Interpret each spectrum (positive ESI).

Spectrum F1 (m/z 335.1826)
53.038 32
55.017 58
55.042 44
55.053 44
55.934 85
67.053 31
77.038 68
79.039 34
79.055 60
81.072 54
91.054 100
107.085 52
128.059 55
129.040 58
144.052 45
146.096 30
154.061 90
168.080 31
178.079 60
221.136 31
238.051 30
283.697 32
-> Best ion formula, uncertain: C17H28NaO5+. This spectrum alone may not be enough to confirm it. (p = 0.60). Elutes at 87 s.
Peaks:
  107.085 = C8H11+
  91.054 = C7H7+
  79.055 = C6H7+
  79.039 = C2H7O3+
  77.038 = C6H5+
  55.053 = C4H7+
  55.017 = C3H3O+
  53.038 = C4H5+

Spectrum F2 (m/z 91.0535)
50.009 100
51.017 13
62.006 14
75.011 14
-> Best ion formula, uncertain: C7H7+. May be an in-source fragment. Some main peaks are unassigned, so the spectrum may be mixed. Elutes at 86 s.

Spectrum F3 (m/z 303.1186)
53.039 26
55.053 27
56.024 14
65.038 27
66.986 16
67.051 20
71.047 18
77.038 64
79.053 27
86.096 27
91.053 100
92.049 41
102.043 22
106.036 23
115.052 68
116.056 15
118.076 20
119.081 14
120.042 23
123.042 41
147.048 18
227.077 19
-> Fragments with one fitting formula: 86.096 C5H12N+, 55.053 C4H7+, 53.039 C4H5+. Often a marker: 86.096 (leucine or isoleucine immonium); isomers are possible. No confident formula. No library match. Elutes at 88 s.

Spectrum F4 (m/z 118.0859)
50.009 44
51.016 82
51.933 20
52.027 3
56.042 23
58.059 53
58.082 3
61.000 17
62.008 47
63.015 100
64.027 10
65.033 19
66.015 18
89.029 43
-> Composition C5H12NO2+; not identified further. Some main peaks are unassigned, so the spectrum may be mixed. Elutes at 84 s.

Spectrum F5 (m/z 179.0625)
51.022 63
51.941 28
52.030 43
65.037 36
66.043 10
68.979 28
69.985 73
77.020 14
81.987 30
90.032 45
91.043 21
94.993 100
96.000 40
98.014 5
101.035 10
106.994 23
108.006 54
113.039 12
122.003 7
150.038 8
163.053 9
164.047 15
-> Best ion formula, uncertain: C9H11N2S+. This scan alone may not settle the call. Some main peaks are unassigned, so the spectrum may be mixed. Elutes at 76 s.

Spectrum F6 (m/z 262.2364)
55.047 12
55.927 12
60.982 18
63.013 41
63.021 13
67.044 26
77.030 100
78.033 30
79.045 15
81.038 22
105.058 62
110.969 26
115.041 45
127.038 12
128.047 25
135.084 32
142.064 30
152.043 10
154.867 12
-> Best ion formula, uncertain: C14H32NO3+. This scan alone may not settle the call. Some main peaks are unassigned, so the spectrum may be mixed. Elutes at 85 s.

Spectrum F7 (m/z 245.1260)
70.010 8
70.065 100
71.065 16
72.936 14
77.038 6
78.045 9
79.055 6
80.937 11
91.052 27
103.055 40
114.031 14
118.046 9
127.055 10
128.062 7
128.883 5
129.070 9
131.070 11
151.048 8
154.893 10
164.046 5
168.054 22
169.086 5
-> C14H17N2O2+; most likely C14H16N2O2 as [M+H]+. No structure assigned. This scan alone may not settle the call. (p = 0.80). Elutes at 77 s.
Peaks:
  129.070 = C10H9+
  127.055 = C10H7+
  103.055 = C8H7+
  91.052 = C7H7+
  79.055 = C6H7+
  77.038 = C6H5+
  70.065 = C4H8N+

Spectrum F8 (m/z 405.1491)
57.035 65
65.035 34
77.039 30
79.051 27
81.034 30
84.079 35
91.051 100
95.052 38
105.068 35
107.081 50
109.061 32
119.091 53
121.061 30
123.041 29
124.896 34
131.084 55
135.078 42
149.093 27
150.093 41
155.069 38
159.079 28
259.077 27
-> Fragments with one fitting formula: 77.039 C6H5+. No confident formula. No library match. Elutes at 83 s.

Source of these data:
Sample origin: Antarctic bacteria
MS platform: Agilent QTOF
Medium: ES
Study: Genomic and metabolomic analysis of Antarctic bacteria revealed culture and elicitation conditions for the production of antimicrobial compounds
Tags: Metabolome, Antarctic, Bacteria
Accession: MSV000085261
